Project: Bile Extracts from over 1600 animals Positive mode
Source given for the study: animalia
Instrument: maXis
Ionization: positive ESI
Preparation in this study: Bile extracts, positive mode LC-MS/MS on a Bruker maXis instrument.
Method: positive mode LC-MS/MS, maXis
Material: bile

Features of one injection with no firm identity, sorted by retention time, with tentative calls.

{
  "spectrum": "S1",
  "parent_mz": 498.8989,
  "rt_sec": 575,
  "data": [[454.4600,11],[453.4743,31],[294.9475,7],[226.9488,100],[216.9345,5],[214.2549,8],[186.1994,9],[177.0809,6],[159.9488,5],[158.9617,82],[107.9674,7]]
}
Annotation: Reads as inorganic or metal-containing ion.

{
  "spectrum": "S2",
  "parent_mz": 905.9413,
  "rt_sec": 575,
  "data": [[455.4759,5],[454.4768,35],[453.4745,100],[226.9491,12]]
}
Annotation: Ion formula probably C58H121N4O2+. This scan alone may not settle the call.
Annotated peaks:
- 453.4745 C29H61N2O+

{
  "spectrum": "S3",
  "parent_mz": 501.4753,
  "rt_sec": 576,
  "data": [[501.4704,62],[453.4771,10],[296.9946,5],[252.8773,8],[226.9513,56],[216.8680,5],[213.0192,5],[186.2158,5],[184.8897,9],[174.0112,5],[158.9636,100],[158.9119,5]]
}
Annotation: Ion formula C31H62N2NaO+; adduct and structure open. Another ion of the same compound would help confirm this. Much of the strong signal is not assigned to this ion.

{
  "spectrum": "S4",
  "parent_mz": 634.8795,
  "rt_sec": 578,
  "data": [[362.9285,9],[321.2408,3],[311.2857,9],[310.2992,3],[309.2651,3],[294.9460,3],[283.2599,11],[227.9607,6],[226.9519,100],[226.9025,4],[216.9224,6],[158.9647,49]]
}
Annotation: Reads as inorganic or metal-containing ion.

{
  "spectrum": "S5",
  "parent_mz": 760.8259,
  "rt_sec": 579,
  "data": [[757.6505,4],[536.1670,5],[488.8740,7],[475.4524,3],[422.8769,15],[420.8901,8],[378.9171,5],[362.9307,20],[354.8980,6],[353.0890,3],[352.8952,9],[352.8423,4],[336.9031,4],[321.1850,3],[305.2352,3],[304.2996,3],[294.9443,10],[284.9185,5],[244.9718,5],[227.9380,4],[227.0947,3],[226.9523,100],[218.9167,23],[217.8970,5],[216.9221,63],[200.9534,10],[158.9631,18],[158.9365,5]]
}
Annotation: Likely salt cluster ion: C10H10O20ClNa12+.

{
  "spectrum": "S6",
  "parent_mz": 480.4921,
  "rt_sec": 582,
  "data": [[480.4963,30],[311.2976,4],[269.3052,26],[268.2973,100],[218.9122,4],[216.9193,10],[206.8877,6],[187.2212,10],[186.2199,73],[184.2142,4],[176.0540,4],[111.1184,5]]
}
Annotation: Ion formula probably C31H63N2O+. What was isolated is the M+1 isotope of that ion.

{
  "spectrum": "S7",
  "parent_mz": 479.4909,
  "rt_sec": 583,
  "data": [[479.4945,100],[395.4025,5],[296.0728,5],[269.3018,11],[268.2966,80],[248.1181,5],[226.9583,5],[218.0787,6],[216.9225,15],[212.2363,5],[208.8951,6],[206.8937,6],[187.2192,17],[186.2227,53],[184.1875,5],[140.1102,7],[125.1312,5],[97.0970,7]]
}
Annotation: Ion formula C31H63N2O+; adduct and structure open. This scan alone may not settle the call.

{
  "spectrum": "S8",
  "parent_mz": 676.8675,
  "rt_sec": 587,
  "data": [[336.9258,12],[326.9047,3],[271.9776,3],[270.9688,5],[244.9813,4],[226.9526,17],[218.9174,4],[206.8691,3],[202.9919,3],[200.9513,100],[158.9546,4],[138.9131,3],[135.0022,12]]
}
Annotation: Reads as inorganic or metal-containing ion.

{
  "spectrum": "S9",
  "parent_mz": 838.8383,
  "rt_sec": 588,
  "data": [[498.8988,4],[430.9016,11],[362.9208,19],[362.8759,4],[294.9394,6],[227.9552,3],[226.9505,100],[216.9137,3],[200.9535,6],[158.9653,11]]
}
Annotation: Likely salt cluster ion: C12H8O20F6Na11+.

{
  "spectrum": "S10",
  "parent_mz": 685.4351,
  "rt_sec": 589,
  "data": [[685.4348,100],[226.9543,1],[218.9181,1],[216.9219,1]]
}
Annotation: Ion formula C42H63NaO4P+; adduct and structure open. Another ion of the same compound would help confirm this.

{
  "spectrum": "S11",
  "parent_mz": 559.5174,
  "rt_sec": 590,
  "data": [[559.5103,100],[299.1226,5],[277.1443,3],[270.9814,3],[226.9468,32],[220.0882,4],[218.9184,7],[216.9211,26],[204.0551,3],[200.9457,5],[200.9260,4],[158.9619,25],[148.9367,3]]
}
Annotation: Reads as inorganic or metal-containing ion.

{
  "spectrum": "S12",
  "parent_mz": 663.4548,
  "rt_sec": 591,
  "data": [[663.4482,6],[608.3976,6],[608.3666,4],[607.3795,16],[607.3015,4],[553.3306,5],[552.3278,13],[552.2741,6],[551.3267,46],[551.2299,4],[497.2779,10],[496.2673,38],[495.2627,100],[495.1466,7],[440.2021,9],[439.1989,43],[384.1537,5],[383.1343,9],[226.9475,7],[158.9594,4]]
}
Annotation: [M+H]+ of C42H63O4P, probably Tris(2,4-di-tert-butylphenyl)phosphate, CC(C)(C)c1ccc(OP(=O)(Oc2ccc(C(C)(C)C)cc2C(C)(C)C)Oc2ccc(C(C)(C)C)cc2C(C)(C)C)c(C(C)(C)C)c1. Class: Organic phosphoric acids and derivatives.
Possible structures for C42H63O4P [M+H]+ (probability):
- Tris(2,4-di-tert-butylphenyl)phosphate, CC(C)(C)c1ccc(OP(=O)(Oc2ccc(C(C)(C)C)cc2C(C)(C)C)Oc2ccc(C(C)(C)C)cc2C(C)(C)C)c(C(C)(C)C)c1 (0.82)
- something else (0.18)
Annotated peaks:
- 439.1989 C26H32O4P+
- 495.2627 C30H40O4P+
- 497.2779 C30H42O4P+
- 551.3267 C34H48O4P+
- 663.4482 C42H64O4P+ precursor

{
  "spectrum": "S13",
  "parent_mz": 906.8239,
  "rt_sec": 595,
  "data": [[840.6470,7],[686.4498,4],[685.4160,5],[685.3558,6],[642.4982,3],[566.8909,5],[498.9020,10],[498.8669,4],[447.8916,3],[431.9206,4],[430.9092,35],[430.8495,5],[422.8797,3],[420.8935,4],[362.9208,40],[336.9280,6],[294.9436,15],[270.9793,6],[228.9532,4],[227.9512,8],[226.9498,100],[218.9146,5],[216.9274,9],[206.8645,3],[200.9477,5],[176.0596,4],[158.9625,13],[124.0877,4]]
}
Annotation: Likely salt cluster ion: C13H13O26Na14+.

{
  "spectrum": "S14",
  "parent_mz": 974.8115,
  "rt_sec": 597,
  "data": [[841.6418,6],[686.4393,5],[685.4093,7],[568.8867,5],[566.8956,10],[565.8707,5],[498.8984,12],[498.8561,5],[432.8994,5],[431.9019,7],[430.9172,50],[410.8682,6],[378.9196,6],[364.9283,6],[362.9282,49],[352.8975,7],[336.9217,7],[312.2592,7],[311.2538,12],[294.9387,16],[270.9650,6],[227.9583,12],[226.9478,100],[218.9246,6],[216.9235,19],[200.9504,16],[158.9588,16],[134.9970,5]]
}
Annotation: Likely salt cluster ion: C14H14O28Na15+.

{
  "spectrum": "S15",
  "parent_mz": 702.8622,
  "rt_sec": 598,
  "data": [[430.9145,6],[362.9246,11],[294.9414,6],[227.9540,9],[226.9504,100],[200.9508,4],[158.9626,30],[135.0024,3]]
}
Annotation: Likely salt cluster ion: C7H14O21P2Na9+. This scan alone may not settle the call.
